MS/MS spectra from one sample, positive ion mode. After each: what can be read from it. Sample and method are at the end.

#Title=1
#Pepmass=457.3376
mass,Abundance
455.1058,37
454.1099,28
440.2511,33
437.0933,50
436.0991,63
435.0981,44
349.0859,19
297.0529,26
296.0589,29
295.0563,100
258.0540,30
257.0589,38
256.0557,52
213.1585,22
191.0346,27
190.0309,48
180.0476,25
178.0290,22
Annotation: The ion is C23H45N4O5+. A better scan would help confirm this. Much of the strong signal is not assigned to this ion. Retention 420 s.

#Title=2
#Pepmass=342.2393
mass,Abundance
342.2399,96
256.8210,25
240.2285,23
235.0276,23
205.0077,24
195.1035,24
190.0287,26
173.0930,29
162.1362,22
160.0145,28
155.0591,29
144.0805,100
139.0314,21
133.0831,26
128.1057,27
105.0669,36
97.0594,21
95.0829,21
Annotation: The ion is C20H33NNaO2+. Another ion of the same compound would help confirm this. Retention 564 s.

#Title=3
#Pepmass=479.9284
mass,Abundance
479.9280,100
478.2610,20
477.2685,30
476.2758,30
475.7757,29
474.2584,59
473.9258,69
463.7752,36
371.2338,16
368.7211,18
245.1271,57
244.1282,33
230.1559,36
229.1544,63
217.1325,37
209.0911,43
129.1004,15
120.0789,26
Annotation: No annotation. Retention 272 s.

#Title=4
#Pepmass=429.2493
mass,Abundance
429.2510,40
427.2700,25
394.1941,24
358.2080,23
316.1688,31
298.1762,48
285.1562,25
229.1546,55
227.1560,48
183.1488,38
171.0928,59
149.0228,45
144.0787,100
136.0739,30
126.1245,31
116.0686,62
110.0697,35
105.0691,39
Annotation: C23H33N4O4+; most likely C23H32N4O4 as [M+H]+. No structure assigned. A better scan would help confirm this. Retention 385 s.
Fragment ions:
  m/z 105.0691 C8H9+
  m/z 110.0697 C5H8N3+
  m/z 116.0686 C5H10NO2+
  m/z 136.0739 C8H10NO+
  m/z 144.0787 C10H10N+
  m/z 149.0228 C8H5O3+
  m/z 183.1488 C10H19N2O+
  m/z 316.1688 C22H22NO+
  m/z 358.2080 C20H28N3O3+ loss of C3H5NO

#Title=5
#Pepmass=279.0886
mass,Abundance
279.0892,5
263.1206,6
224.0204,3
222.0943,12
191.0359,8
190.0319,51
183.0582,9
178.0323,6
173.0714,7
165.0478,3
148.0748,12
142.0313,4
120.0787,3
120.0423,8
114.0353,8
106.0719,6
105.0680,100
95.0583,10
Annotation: Ranked ion formulas (unconfirmed): C12H15N4O2S+ (score 0.10, explains 82%). Retention 562 s.

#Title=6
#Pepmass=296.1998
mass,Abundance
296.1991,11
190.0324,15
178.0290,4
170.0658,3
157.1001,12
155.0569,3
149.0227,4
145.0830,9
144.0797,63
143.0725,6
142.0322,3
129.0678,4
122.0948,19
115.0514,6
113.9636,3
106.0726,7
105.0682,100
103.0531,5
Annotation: Best ion formula, uncertain: C20H26NO+. Retention 563 s.
Fragment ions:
  m/z 103.0531 C8H7+
  m/z 105.0682 C8H9+
  m/z 115.0514 C9H7+
  m/z 122.0948 C8H12N+
  m/z 144.0797 C10H10N+
  m/z 157.1001 C12H13+
  m/z 296.1991 C20H26NO+ (precursor)

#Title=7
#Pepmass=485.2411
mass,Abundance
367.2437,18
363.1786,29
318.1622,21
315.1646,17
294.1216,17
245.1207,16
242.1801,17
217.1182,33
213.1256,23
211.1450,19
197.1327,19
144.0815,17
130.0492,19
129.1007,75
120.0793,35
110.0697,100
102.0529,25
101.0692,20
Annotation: Low-mass fragments fit 102.0529 C4H8NO2+, 101.0692 C4H9N2O+. Retention 224 s.

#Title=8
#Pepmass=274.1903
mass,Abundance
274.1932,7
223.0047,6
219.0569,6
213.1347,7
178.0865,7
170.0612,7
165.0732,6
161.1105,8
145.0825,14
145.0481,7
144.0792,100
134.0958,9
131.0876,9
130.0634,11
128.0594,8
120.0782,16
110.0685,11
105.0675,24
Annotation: Ranked ion formulas (unconfirmed): C16H24N3O+ (score 0.30, explains 59%). Retention 328 s.

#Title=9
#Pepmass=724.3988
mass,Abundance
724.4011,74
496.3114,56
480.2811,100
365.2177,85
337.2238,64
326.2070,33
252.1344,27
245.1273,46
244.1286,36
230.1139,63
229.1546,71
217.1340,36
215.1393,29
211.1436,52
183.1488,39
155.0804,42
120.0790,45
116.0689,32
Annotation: Low-mass fragments fit 116.0689 C5H10NO2+. Ranked ion formulas (unconfirmed): C34H63NO13P+ (score 0.30, explains 95%). Retention 329 s.

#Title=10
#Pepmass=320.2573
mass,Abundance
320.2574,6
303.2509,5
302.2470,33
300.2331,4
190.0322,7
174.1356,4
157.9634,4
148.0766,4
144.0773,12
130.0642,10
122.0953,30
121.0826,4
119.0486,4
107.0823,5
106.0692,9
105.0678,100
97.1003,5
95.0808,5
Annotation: C20H34NO2+; most likely C20H33NO2 as [M+H]+. No structure assigned. Retention 564 s.
Fragment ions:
  m/z 97.1003 C7H13+
  m/z 105.0678 C8H9+
  m/z 119.0486 C8H7O+
  m/z 122.0953 C8H12N+
  m/z 130.0642 C9H8N+
  m/z 302.2470 C20H32NO+ loss of H2O
  m/z 320.2574 C20H34NO2+ (precursor)

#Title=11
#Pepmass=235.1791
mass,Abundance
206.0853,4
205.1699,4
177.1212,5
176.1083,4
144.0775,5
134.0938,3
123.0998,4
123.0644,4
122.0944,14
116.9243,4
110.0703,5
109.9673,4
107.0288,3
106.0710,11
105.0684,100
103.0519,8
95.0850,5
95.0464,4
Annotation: Best ion formula, uncertain: C14H23N2O+. Retention 324 s.
Fragment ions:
  m/z 95.0850 C7H11+
  m/z 103.0519 C8H7+
  m/z 105.0684 C8H9+
  m/z 122.0944 C8H12N+

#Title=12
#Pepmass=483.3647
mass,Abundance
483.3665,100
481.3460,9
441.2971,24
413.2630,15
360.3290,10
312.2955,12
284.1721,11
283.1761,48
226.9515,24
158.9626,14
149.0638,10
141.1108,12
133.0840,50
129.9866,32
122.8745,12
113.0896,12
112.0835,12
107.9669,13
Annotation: No confident match or formula. Retention 855 s.

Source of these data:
Species: Xenorhabdus
Acquired on: impact
Study design: UPLC-HRMS screen of 30 entomopathogenic bacterial strains of the genera Xenorhabdus and Photorhabdus. Culture extracts of each strain were measured alongside blanks and medium controls to compare their metabolite profiles.
Preparation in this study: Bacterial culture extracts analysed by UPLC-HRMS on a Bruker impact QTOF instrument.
Study: Xenorhabdus Photorhabdus GoetheUni
MassIVE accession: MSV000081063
